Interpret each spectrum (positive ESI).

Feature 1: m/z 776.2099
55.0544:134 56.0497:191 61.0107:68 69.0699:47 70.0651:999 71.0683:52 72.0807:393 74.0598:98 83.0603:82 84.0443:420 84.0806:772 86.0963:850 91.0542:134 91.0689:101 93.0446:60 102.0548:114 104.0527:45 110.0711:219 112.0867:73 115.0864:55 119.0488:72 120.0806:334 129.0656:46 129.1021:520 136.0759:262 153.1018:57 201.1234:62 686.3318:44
Low-mass fragments fit 153.1018 C8H13N2O+, 136.0759 C8H10NO+, 129.1021 C6H13N2O+, 120.0806 C8H10N+, 115.0864 C5H11N2O+, 112.0867 C5H10N3+, 110.0711 C5H8N3+, 102.0548 C4H8NO2+, 93.0446 C5H5N2+, 91.0542 C7H7+, 86.0963 C5H12N+, 84.0806 C5H10N+, 84.0443 C4H6NO+, 83.0603 C4H7N2+, 74.0598 C3H8NO+, 72.0807 C4H10N+, 70.0651 C4H8N+, 56.0497 C3H6N+, 55.0544 C4H7+. Formula: undetermined. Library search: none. Observed at 5.2 min.

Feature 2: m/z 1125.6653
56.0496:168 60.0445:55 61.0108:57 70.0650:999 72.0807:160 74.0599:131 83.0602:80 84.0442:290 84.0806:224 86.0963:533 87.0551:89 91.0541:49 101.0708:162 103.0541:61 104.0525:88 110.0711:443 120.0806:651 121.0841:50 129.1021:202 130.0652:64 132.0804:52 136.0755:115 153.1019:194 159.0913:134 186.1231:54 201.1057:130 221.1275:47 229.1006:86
Low-mass fragments fit 159.0913 C10H11N2+, 153.1019 C8H13N2O+, 136.0755 C8H10NO+, 132.0804 C9H10N+, 130.0652 C9H8N+, 129.1021 C6H13N2O+, 120.0806 C8H10N+, 110.0711 C5H8N3+, 103.0541 C8H7+, 101.0708 C4H9N2O+, 87.0551 C3H7N2O+, 86.0963 C5H12N+, 84.0806 C5H10N+, 84.0442 C4H6NO+, 83.0602 C4H7N2+, 74.0599 C3H8NO+, 72.0807 C4H10N+, 70.0650 C4H8N+, 60.0445 C2H6NO+, 56.0496 C3H6N+. Formula: undetermined. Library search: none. Observed at 5.0 min.

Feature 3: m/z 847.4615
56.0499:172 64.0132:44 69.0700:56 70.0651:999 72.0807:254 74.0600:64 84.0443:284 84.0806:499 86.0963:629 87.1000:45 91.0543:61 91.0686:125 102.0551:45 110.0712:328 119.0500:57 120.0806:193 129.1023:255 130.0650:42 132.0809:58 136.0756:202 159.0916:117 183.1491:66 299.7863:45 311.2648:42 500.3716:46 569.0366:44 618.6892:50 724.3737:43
Low-mass fragments fit 159.0916 C10H11N2+, 136.0756 C8H10NO+, 132.0809 C9H10N+, 129.1023 C6H13N2O+, 120.0806 C8H10N+, 110.0712 C5H8N3+, 91.0543 C7H7+, 86.0963 C5H12N+, 84.0806 C5H10N+, 84.0443 C4H6NO+, 74.0600 C3H8NO+, 72.0807 C4H10N+, 70.0651 C4H8N+, 69.0700 C5H9+, 56.0499 C3H6N+. Formula: undetermined. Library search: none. Observed at 5.1 min.

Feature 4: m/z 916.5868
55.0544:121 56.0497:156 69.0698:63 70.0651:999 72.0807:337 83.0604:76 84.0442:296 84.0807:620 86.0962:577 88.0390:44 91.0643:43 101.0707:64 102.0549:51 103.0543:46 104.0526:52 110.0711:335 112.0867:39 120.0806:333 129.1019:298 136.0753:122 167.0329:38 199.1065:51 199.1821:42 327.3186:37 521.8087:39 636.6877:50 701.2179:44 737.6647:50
Low-mass fragments fit 136.0753 C8H10NO+, 129.1019 C6H13N2O+, 120.0806 C8H10N+, 110.0711 C5H8N3+, 102.0549 C4H8NO2+, 101.0707 C4H9N2O+, 86.0962 C5H12N+, 84.0807 C5H10N+, 84.0442 C4H6NO+, 83.0604 C4H7N2+, 72.0807 C4H10N+, 70.0651 C4H8N+, 69.0698 C5H9+, 56.0497 C3H6N+, 55.0544 C4H7+. Formula: undetermined. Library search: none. Observed at 5.2 min.

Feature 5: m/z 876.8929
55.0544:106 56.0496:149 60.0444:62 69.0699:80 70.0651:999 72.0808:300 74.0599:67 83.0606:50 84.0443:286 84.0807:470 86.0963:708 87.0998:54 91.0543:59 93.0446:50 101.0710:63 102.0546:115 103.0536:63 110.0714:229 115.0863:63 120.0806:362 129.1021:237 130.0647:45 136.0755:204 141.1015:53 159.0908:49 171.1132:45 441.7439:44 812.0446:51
Low-mass fragments fit 136.0755 C8H10NO+, 129.1021 C6H13N2O+, 120.0806 C8H10N+, 115.0863 C5H11N2O+, 110.0714 C5H8N3+, 103.0536 C8H7+, 102.0546 C4H8NO2+, 101.0710 C4H9N2O+, 91.0543 C7H7+, 86.0963 C5H12N+, 84.0807 C5H10N+, 84.0443 C4H6NO+, 83.0606 C4H7N2+, 74.0599 C3H8NO+, 72.0808 C4H10N+, 70.0651 C4H8N+, 69.0699 C5H9+, 60.0444 C2H6NO+, 56.0496 C3H6N+, 55.0544 C4H7+. Formula: undetermined. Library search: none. Observed at 5.3 min.

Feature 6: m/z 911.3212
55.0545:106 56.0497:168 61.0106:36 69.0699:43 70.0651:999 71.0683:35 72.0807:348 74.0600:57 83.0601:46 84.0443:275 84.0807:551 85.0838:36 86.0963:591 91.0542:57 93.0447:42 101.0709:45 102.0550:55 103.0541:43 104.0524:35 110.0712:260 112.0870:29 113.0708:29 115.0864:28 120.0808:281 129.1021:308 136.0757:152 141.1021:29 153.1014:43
Low-mass fragments fit 136.0757 C8H10NO+, 129.1021 C6H13N2O+, 120.0808 C8H10N+, 110.0712 C5H8N3+, 102.0550 C4H8NO2+, 91.0542 C7H7+, 86.0963 C5H12N+, 84.0807 C5H10N+, 84.0443 C4H6NO+, 74.0600 C3H8NO+, 72.0807 C4H10N+, 70.0651 C4H8N+, 56.0497 C3H6N+, 55.0545 C4H7+. Formula: undetermined. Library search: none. Observed at 5.3 min.

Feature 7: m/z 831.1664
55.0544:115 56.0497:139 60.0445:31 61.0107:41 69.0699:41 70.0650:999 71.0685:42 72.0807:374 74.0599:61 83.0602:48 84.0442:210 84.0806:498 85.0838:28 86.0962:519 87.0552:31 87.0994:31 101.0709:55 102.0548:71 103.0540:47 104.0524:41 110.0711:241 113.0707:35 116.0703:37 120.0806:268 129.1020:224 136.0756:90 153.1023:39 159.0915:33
Low-mass fragments fit 136.0756 C8H10NO+, 129.1020 C6H13N2O+, 120.0806 C8H10N+, 110.0711 C5H8N3+, 102.0548 C4H8NO2+, 101.0709 C4H9N2O+, 86.0962 C5H12N+, 84.0806 C5H10N+, 84.0442 C4H6NO+, 74.0599 C3H8NO+, 72.0807 C4H10N+, 70.0650 C4H8N+, 56.0497 C3H6N+, 55.0544 C4H7+. Formula: undetermined. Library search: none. Observed at 5.2 min.

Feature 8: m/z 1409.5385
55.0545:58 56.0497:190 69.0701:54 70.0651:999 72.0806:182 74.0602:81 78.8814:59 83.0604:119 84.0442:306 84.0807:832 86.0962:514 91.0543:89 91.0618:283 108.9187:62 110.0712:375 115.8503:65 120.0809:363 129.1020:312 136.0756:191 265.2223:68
Low-mass fragments fit 136.0756 C8H10NO+, 129.1020 C6H13N2O+, 120.0809 C8H10N+, 110.0712 C5H8N3+, 91.0543 C7H7+, 86.0962 C5H12N+, 84.0807 C5H10N+, 84.0442 C4H6NO+, 83.0604 C4H7N2+, 74.0602 C3H8NO+, 72.0806 C4H10N+, 70.0651 C4H8N+, 69.0701 C5H9+, 56.0497 C3H6N+, 55.0545 C4H7+. Formula: undetermined. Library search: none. Observed at 5.0 min.

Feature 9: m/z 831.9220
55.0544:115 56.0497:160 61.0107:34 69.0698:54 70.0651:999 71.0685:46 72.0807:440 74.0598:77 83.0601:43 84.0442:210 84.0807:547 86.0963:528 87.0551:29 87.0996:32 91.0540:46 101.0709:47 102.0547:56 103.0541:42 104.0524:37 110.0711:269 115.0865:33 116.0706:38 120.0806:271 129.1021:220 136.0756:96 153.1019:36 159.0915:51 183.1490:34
Low-mass fragments fit 159.0915 C10H11N2+, 136.0756 C8H10NO+, 129.1021 C6H13N2O+, 120.0806 C8H10N+, 110.0711 C5H8N3+, 102.0547 C4H8NO2+, 86.0963 C5H12N+, 84.0807 C5H10N+, 84.0442 C4H6NO+, 74.0598 C3H8NO+, 72.0807 C4H10N+, 70.0651 C4H8N+, 69.0698 C5H9+, 56.0497 C3H6N+, 55.0544 C4H7+. Formula: undetermined. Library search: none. Observed at 5.2 min.

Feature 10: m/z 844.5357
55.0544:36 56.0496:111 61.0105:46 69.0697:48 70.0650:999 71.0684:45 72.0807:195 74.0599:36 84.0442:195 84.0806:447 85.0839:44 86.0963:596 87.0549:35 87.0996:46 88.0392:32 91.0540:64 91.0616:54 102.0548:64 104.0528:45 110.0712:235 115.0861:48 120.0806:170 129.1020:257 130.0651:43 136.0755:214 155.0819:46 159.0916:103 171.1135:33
Low-mass fragments fit 159.0916 C10H11N2+, 136.0755 C8H10NO+, 129.1020 C6H13N2O+, 120.0806 C8H10N+, 110.0712 C5H8N3+, 102.0548 C4H8NO2+, 91.0540 C7H7+, 86.0963 C5H12N+, 84.0806 C5H10N+, 84.0442 C4H6NO+, 72.0807 C4H10N+, 70.0650 C4H8N+, 56.0496 C3H6N+. Formula: undetermined. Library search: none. Observed at 5.0 min.

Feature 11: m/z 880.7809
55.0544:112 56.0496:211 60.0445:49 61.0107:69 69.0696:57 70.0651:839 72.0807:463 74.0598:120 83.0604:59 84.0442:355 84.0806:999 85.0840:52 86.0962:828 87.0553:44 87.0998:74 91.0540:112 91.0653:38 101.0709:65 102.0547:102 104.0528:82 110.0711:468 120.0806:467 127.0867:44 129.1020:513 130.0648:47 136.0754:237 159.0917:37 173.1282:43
Low-mass fragments fit 136.0754 C8H10NO+, 129.1020 C6H13N2O+, 120.0806 C8H10N+, 110.0711 C5H8N3+, 102.0547 C4H8NO2+, 101.0709 C4H9N2O+, 91.0540 C7H7+, 86.0962 C5H12N+, 84.0806 C5H10N+, 84.0442 C4H6NO+, 83.0604 C4H7N2+, 74.0598 C3H8NO+, 72.0807 C4H10N+, 70.0651 C4H8N+, 69.0696 C5H9+, 56.0496 C3H6N+, 55.0544 C4H7+. Formula: undetermined. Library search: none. Observed at 5.1 min.

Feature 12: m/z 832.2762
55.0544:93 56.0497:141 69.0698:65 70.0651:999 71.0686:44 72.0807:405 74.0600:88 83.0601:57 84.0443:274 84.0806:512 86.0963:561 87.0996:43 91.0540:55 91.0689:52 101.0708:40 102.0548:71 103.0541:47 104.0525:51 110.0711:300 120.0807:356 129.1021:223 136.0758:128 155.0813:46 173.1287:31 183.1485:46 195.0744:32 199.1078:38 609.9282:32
Low-mass fragments fit 136.0758 C8H10NO+, 129.1021 C6H13N2O+, 120.0807 C8H10N+, 110.0711 C5H8N3+, 102.0548 C4H8NO2+, 91.0540 C7H7+, 86.0963 C5H12N+, 84.0806 C5H10N+, 84.0443 C4H6NO+, 83.0601 C4H7N2+, 74.0600 C3H8NO+, 72.0807 C4H10N+, 70.0651 C4H8N+, 69.0698 C5H9+, 56.0497 C3H6N+, 55.0544 C4H7+. Formula: undetermined. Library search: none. Observed at 5.3 min.

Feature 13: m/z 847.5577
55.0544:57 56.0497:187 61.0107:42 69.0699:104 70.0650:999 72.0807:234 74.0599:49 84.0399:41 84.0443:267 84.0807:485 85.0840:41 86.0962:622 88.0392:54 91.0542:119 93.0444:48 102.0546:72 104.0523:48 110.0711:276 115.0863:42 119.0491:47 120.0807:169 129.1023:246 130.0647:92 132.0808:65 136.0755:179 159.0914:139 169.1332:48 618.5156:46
Low-mass fragments fit 159.0914 C10H11N2+, 136.0755 C8H10NO+, 132.0808 C9H10N+, 130.0647 C9H8N+, 129.1023 C6H13N2O+, 120.0807 C8H10N+, 110.0711 C5H8N3+, 102.0546 C4H8NO2+, 91.0542 C7H7+, 88.0392 C3H6NO2+, 86.0962 C5H12N+, 84.0807 C5H10N+, 84.0443 C4H6NO+, 72.0807 C4H10N+, 70.0650 C4H8N+, 69.0699 C5H9+, 56.0497 C3H6N+, 55.0544 C4H7+. Formula: undetermined. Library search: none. Observed at 5.1 min.

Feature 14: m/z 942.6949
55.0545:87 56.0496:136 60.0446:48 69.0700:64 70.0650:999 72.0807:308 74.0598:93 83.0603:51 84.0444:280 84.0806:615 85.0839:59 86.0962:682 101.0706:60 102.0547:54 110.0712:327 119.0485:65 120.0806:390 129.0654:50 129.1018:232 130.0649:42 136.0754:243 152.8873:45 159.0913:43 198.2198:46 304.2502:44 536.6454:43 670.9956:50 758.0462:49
Low-mass fragments fit 136.0754 C8H10NO+, 129.0654 C5H9N2O2+, 120.0806 C8H10N+, 110.0712 C5H8N3+, 102.0547 C4H8NO2+, 101.0706 C4H9N2O+, 86.0962 C5H12N+, 84.0806 C5H10N+, 84.0444 C4H6NO+, 83.0603 C4H7N2+, 74.0598 C3H8NO+, 72.0807 C4H10N+, 70.0650 C4H8N+, 69.0700 C5H9+, 56.0496 C3H6N+, 55.0545 C4H7+. Formula: undetermined. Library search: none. Observed at 5.2 min.

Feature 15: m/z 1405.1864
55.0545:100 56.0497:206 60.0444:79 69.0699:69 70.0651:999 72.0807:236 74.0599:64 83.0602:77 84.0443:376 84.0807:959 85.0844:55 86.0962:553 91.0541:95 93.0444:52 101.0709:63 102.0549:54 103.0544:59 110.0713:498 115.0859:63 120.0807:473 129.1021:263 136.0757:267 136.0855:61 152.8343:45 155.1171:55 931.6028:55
Low-mass fragments fit 136.0757 C8H10NO+, 129.1021 C6H13N2O+, 120.0807 C8H10N+, 115.0859 C5H11N2O+, 110.0713 C5H8N3+, 103.0544 C8H7+, 102.0549 C4H8NO2+, 101.0709 C4H9N2O+, 93.0444 C5H5N2+, 91.0541 C7H7+, 86.0962 C5H12N+, 84.0807 C5H10N+, 84.0443 C4H6NO+, 83.0602 C4H7N2+, 74.0599 C3H8NO+, 72.0807 C4H10N+, 70.0651 C4H8N+, 69.0699 C5H9+, 60.0444 C2H6NO+, 56.0497 C3H6N+, 55.0545 C4H7+. Formula: undetermined. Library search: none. Observed at 5.2 min.

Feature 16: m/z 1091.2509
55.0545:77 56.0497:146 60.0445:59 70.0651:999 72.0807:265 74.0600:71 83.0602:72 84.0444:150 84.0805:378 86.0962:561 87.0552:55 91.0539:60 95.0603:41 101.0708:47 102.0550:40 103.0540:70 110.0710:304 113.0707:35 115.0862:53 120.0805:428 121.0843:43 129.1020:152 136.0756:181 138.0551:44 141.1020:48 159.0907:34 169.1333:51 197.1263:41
Low-mass fragments fit 169.1333 C9H17N2O+, 136.0756 C8H10NO+, 129.1020 C6H13N2O+, 120.0805 C8H10N+, 115.0862 C5H11N2O+, 110.0710 C5H8N3+, 103.0540 C8H7+, 91.0539 C7H7+, 87.0552 C3H7N2O+, 86.0962 C5H12N+, 84.0805 C5H10N+, 84.0444 C4H6NO+, 83.0602 C4H7N2+, 74.0600 C3H8NO+, 72.0807 C4H10N+, 70.0651 C4H8N+, 60.0445 C2H6NO+, 56.0497 C3H6N+, 55.0545 C4H7+. Formula: undetermined. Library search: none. Observed at 5.3 min.

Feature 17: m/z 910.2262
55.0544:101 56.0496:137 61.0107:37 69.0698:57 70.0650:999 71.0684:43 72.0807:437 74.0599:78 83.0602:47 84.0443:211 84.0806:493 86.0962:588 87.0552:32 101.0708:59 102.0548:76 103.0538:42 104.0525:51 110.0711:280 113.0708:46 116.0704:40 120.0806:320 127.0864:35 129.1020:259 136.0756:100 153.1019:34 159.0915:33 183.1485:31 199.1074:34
Low-mass fragments fit 136.0756 C8H10NO+, 129.1020 C6H13N2O+, 120.0806 C8H10N+, 110.0711 C5H8N3+, 102.0548 C4H8NO2+, 101.0708 C4H9N2O+, 86.0962 C5H12N+, 84.0806 C5H10N+, 84.0443 C4H6NO+, 74.0599 C3H8NO+, 72.0807 C4H10N+, 70.0650 C4H8N+, 69.0698 C5H9+, 56.0496 C3H6N+, 55.0544 C4H7+. Formula: undetermined. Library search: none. Observed at 5.1 min.

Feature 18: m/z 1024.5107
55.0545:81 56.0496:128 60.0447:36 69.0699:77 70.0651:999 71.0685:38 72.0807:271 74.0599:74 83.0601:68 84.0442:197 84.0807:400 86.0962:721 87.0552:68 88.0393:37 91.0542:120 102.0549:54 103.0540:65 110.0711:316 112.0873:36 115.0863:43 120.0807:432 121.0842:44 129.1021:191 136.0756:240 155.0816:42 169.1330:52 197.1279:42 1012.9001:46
Low-mass fragments fit 136.0756 C8H10NO+, 129.1021 C6H13N2O+, 120.0807 C8H10N+, 110.0711 C5H8N3+, 103.0540 C8H7+, 102.0549 C4H8NO2+, 91.0542 C7H7+, 87.0552 C3H7N2O+, 86.0962 C5H12N+, 84.0807 C5H10N+, 84.0442 C4H6NO+, 83.0601 C4H7N2+, 74.0599 C3H8NO+, 72.0807 C4H10N+, 70.0651 C4H8N+, 69.0699 C5H9+, 56.0496 C3H6N+, 55.0545 C4H7+. Formula: undetermined. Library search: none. Observed at 5.3 min.

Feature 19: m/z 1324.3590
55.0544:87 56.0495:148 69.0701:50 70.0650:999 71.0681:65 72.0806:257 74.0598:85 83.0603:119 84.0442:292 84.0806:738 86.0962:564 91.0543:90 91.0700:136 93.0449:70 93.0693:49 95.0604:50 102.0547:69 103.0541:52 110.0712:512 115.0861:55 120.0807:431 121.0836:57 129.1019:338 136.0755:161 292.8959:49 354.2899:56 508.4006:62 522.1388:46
Low-mass fragments fit 136.0755 C8H10NO+, 129.1019 C6H13N2O+, 120.0807 C8H10N+, 115.0861 C5H11N2O+, 110.0712 C5H8N3+, 103.0541 C8H7+, 102.0547 C4H8NO2+, 95.0604 C5H7N2+, 93.0449 C5H5N2+, 91.0543 C7H7+, 86.0962 C5H12N+, 84.0806 C5H10N+, 84.0442 C4H6NO+, 83.0603 C4H7N2+, 74.0598 C3H8NO+, 72.0806 C4H10N+, 70.0650 C4H8N+, 56.0495 C3H6N+, 55.0544 C4H7+. Formula: undetermined. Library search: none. Observed at 4.9 min.

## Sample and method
Organism: Mus musculus
Acquired on: Q Exactive
Extract: 70% methanol
Genotype: wild type
Material: kidney
Project: BAAT knockout mouse metabolome
Tags: Mouse, bile acid, BAAT
MassIVE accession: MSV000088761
